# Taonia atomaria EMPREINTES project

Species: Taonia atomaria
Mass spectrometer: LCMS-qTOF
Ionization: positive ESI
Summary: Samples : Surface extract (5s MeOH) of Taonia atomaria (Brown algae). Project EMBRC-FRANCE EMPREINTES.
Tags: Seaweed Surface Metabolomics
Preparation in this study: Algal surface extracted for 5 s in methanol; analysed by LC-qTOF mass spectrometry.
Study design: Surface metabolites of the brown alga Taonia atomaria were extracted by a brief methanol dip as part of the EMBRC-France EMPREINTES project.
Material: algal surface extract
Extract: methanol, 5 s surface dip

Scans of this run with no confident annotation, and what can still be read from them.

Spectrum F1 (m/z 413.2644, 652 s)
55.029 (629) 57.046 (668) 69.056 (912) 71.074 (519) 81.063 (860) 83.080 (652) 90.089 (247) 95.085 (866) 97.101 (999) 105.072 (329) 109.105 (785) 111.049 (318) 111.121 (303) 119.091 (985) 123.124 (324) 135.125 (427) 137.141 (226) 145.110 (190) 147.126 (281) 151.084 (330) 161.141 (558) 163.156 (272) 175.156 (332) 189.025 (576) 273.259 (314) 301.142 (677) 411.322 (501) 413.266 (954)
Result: Ion formula C24H38NaO4+; adduct and structure open. A better scan would help confirm this.

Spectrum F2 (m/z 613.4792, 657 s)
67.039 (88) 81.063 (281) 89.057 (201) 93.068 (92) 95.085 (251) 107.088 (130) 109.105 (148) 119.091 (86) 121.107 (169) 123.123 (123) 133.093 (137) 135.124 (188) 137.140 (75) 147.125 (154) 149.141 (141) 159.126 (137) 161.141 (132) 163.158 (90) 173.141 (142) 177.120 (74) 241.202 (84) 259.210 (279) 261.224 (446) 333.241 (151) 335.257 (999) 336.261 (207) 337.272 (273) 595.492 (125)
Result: Ion C39H65O5+, likely [M+H]+ of C39H64O5; structure open. Some main peaks are unassigned, so the spectrum may be mixed.

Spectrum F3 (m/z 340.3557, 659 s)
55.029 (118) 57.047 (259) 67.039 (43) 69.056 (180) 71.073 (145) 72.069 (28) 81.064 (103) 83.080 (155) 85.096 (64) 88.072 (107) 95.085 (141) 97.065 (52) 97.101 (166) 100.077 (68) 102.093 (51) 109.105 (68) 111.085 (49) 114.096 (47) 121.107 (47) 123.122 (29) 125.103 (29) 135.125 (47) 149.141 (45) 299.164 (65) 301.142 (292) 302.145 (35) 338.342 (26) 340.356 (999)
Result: Ion formula probably C22H46NO+.

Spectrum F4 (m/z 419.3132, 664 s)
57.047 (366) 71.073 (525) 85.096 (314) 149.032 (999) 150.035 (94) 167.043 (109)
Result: Ion formula C26H43O4+; adduct and structure open. A better scan would help confirm this. Some main peaks are unassigned, so the spectrum may be mixed.

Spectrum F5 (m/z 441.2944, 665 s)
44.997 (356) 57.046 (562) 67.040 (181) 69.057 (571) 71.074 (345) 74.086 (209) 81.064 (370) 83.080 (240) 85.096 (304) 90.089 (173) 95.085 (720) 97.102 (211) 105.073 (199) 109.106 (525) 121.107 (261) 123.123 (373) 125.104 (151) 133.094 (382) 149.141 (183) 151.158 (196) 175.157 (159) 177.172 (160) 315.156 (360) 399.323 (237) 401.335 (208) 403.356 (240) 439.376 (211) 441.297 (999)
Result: Ion formula C26H42NaO4+; adduct and structure open. This ion alone may not settle the call. Some main peaks are unassigned, so the spectrum may be mixed.

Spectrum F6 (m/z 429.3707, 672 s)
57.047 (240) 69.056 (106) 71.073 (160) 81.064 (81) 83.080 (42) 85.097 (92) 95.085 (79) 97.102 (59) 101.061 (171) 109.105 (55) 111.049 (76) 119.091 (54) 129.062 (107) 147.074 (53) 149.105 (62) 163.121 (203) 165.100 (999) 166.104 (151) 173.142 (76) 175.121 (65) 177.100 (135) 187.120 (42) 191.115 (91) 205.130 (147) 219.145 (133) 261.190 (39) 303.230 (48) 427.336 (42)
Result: Ion formula probably C29H49O2+. A better scan would help confirm this. Some main peaks are unassigned, so the spectrum may be mixed.

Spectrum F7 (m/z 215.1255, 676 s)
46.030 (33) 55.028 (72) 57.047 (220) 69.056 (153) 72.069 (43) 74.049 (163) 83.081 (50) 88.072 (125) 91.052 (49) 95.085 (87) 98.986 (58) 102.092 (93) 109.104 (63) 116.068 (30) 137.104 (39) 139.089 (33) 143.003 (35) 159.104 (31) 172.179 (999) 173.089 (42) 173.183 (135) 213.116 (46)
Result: Small ions: 95.085 C7H11+, 55.028 C2H3N2+.

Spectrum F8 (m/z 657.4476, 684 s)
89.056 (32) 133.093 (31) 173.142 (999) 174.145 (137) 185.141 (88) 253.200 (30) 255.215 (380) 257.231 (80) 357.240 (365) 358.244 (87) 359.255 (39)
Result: Ion formula C43H61O5+; adduct and structure open. A better scan would help confirm this. Some main peaks are unassigned, so the spectrum may be mixed.

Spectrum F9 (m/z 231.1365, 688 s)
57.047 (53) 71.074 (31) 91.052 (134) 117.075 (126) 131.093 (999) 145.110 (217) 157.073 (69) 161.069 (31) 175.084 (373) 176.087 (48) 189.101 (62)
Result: Ion formula C15H19O2+; adduct and structure open. A better scan would help confirm this. Some main peaks are unassigned, so the spectrum may be mixed.

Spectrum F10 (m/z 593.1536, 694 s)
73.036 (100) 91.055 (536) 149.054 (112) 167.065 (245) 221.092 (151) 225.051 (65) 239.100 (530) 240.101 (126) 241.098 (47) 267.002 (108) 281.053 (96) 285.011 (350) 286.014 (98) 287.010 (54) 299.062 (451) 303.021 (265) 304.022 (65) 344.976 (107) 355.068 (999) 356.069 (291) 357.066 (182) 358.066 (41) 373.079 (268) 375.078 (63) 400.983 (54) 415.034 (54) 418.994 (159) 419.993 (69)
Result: Likely siloxane background ion. Confidence 0.95.

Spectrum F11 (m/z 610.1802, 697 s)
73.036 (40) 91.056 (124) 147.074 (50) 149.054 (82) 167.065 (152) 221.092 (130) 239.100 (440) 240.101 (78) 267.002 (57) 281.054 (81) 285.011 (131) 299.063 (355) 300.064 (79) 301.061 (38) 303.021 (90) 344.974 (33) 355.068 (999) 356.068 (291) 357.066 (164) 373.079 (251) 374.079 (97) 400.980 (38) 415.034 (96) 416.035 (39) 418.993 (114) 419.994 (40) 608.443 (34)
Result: Likely siloxane background ion. Confidence 0.95.

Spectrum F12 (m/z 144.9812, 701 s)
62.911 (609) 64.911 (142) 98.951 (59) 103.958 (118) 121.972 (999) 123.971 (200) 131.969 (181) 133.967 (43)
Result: Likely inorganic or metal-containing ion. Confidence 0.80.

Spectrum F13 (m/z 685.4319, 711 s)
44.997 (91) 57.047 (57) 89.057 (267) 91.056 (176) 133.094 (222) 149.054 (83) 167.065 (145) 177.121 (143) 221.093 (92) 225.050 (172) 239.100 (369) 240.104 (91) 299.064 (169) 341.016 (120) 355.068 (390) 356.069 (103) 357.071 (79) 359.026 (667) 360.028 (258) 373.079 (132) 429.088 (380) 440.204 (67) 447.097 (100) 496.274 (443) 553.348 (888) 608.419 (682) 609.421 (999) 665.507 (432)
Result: Ion formula C42H63NaO4P+; adduct and structure open. This ion alone may not settle the call.

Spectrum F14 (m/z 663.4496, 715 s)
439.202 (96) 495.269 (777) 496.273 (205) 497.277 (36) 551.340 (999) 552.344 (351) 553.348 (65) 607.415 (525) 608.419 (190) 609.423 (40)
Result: Ion formula probably C42H64O4P+. A better scan would help confirm this. Some main peaks are unassigned, so the spectrum may be mixed.

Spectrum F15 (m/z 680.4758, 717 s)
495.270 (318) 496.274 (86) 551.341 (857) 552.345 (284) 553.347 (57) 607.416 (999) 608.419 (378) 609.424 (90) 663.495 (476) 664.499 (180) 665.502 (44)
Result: Ion formula probably C42H67NO4P+. A better scan would help confirm this. Some main peaks are unassigned, so the spectrum may be mixed.

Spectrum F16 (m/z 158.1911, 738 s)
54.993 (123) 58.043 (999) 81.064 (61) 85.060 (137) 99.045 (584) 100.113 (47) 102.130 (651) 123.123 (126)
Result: Precursor loses C4H8 to 102.130.

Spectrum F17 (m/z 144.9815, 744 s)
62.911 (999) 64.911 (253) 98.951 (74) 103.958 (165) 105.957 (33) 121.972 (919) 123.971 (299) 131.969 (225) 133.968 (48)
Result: Likely inorganic or metal-containing ion. Confidence 0.80.

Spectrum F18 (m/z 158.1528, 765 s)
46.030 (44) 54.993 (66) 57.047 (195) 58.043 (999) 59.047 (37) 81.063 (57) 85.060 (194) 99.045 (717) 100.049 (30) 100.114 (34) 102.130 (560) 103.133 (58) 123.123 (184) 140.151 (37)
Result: Ion formula probably C9H20NO+. A better scan would help confirm this.

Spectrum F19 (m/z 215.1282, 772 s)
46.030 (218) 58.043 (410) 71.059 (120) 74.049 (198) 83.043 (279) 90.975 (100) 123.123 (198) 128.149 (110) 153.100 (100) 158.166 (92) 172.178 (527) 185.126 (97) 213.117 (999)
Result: Small ions: 71.059 C3H7N2+.
